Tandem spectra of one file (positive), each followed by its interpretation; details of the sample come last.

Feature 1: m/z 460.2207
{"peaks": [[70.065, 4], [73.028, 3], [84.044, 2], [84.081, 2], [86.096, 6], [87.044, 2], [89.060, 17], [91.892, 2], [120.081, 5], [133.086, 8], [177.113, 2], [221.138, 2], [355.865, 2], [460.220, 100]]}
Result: Tentatively Dicoumaroyl Spermidine, O=C(C=Cc1ccc(O)cc1)NCCCCNCCCNC(=O)C=Cc1ccc(O)cc1 or a related isomer (C25H31N3O4, [M+Na]+). This ion alone may not settle the call. (p = 0.60). Retention 2.8 min.
Fragment ions: 70.065 C4H8N+; 73.028 C3H5O2+; 84.044 C4H6NO+; 84.081 C5H10N+; 86.096 C5H12N+; 87.044 C4H7O2+; 120.081 C8H10N+; 460.220 C25H31N3NaO4+ (precursor)

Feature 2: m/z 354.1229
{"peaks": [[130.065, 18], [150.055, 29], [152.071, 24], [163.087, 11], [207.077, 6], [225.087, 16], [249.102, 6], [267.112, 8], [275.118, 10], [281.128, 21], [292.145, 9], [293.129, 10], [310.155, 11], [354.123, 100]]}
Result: C17H18FN3NaO3+; most likely C17H18FN3O3 as [M+Na]+. No structure assigned. Class: Quinolines and derivatives. This ion alone may not settle the call. (p = 0.87). Retention 2.5 min.
Fragment ions: 150.055 C8H8NO2+; 207.077 C10H11N2O3+; 225.087 C11H12N3NaO+•; 275.118 C15H16FN2O2+ (loss of C2H2NNaO); 281.128 C17H17N2O2+ (loss of HFNNaO); 354.123 C17H18FN3NaO3+ (precursor)

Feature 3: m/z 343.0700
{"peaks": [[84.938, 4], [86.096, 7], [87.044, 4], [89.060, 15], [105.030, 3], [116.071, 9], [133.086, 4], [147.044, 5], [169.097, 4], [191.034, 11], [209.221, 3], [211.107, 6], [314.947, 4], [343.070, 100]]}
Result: Fragments with one fitting formula: 169.097 C8H13N2O2+, 133.086 C6H13O3+, 116.071 C5H10NO2+, 89.060 C4H9O2+, 87.044 C4H7O2+, 86.096 C5H12N+. Formula: undetermined. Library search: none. Retention 3.1 min.

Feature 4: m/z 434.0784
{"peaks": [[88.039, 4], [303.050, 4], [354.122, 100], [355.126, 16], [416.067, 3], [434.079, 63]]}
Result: [M+Na]+ of C17H18FN3O6S, probably sulfociprofloxacin, O=C(O)c1cn(C2CC2)c2cc(N3CCN(S(=O)(=O)O)CC3)c(F)cc2c1=O. This ion alone may not settle the call. (p = 0.71). Retention 3.0 min.
Fragment ions: 354.122 C17H18FN3NaO3+ (loss of SO3); 434.079 C17H18FN3NaO6S+ (precursor)

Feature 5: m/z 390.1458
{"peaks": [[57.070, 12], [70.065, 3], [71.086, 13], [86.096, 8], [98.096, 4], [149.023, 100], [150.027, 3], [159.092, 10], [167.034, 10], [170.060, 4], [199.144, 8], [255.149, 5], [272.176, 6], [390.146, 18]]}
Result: Fragments with one fitting formula: 159.092 C10H11N2+, 86.096 C5H12N+, 71.086 C5H11+, 57.070 C4H9+. Ranked ion formulas (unconfirmed): C17H25N3NaO4S+ (score 0.09, explains 94%). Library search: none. Retention 2.7 min.

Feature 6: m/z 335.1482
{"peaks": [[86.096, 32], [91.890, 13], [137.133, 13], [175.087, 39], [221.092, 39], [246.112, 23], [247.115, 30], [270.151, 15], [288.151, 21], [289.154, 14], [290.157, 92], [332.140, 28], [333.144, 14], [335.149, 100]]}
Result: Fragments with one fitting formula: 137.133 C10H17+, 86.096 C5H12N+. Formula: undetermined. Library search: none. Retention 2.6 min.

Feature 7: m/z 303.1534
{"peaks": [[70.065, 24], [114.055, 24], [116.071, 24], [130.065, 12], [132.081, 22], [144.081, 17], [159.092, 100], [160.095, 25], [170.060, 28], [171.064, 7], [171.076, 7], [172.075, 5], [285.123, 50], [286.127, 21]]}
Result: Likely trp-pro, NC(Cc1c[nH]c2ccccc12)C(=O)N1CCCC1C(=O)O or a close isomer (C16H19N3O3, [M+H]+). Class: Carboxylic acids and derivatives. What was isolated is the M+1 isotope of that ion. (p = 0.77). Retention 2.5 min.

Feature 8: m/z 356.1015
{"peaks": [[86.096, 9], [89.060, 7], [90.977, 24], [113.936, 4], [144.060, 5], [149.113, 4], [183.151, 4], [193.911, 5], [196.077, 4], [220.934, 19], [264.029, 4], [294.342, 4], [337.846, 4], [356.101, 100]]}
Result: Composition C16H16FN3NaO4+; not identified further. This ion alone may not settle the call. Retention 3.1 min.

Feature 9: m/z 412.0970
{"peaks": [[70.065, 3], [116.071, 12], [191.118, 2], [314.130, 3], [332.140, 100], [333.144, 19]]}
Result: [M+H]+ of C17H18FN3O6S, probably sulfociprofloxacin, O=C(O)c1cn(C2CC2)c2cc(N3CCN(S(=O)(=O)O)CC3)c(F)cc2c1=O. Class: Quinolines and derivatives. (p = 0.73). Retention 3.0 min.
Structure candidates for C17H18FN3O6S [M+H]+, most likely first: 0.73 sulfociprofloxacin, O=C(O)c1cn(C2CC2)c2cc(N3CCN(S(=O)(=O)O)CC3)c(F)cc2c1=O; 0.27 something else
Fragment ions: 116.071 C5H10NO2+; 332.140 C17H19FN3O3+ (piece *N1CCN(c2cc3c(cc2F)c(=O)c(C(=O)O)cn3C2CC2)CC1)

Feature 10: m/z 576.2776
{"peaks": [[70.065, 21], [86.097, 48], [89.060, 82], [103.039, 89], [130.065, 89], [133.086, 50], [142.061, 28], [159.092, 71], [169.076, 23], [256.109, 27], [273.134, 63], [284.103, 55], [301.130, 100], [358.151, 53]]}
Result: Tentative composition C26H38N7O8+. (p = 0.53). Retention 2.8 min.
Fragment ions: 70.065 C4H8N+; 86.097 C5H12N+; 89.060 C4H9O2+; 103.039 C4H7O3+; 130.065 C9H8N+; 133.086 C6H13O3+; 142.061 C5H8N3O2+; 159.092 C10H11N2+; 169.076 C11H9N2+; 256.109 C14H14N3O2+; 284.103 C15H14N3O3+; 301.130 C15H17N4O3+

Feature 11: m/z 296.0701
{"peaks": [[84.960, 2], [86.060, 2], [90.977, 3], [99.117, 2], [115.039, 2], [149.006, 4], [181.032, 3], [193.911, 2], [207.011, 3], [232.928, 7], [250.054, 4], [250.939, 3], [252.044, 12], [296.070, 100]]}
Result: Tentative composition C12H14N3O4S+. Retention 2.8 min.

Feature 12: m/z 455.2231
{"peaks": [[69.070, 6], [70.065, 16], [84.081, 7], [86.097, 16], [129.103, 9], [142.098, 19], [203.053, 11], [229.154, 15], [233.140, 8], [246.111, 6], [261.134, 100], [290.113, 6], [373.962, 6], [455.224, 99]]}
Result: Fragments with one fitting formula: 142.098 C6H12N3O+, 129.103 C6H13N2O+, 86.097 C5H12N+, 84.081 C5H10N+, 70.065 C4H8N+, 69.070 C5H9+. Formula: undetermined. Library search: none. Retention 2.8 min.

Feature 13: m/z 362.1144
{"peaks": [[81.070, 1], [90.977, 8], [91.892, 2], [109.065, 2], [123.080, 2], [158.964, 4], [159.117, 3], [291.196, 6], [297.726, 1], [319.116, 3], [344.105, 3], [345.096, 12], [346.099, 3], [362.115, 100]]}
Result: Neutral losses: H2O to 344.105. Fragments with one fitting formula: 159.117 C12H15+, 123.080 C8H11O+, 109.065 C7H9O+, 81.070 C6H9+. Formula: undetermined. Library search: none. Retention 2.9 min.

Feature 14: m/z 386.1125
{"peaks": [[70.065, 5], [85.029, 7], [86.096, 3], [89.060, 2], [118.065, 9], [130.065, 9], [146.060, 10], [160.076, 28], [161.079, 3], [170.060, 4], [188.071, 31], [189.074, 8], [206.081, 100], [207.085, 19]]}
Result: Fragments with one fitting formula: 130.065 C9H8N+, 118.065 C8H8N+, 85.029 C4H5O2+, 70.065 C4H8N+. Formula: undetermined. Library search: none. Retention 2.5 min.

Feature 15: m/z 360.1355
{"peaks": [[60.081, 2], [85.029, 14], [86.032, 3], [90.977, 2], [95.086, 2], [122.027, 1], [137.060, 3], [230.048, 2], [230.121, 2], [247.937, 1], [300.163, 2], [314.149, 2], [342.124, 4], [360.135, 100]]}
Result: Neutral losses: H2O to 342.124. Fragments with one fitting formula: 137.060 C8H9O2+, 95.086 C7H11+, 85.029 C4H5O2+, 60.081 C3H10N+. Ranked ion formulas (unconfirmed): C18H19FN3O4+ (score 0.47, explains 45%); C21H18N3O3+ (score 0.09, explains 41%). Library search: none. Retention 3.4 min.

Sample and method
Organism: Homo sapiens
Acquired on: Q Exactive
Study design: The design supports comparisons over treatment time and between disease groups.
Preparation in this study: Stool extracts analysed by LC-MS/MS on a Q Exactive with data-dependent acquisition.
Clinical group: Crohn's disease
Time: week 2
Material: feces
Dataset: Untargeted Metabolomics Samples UCSD
Repository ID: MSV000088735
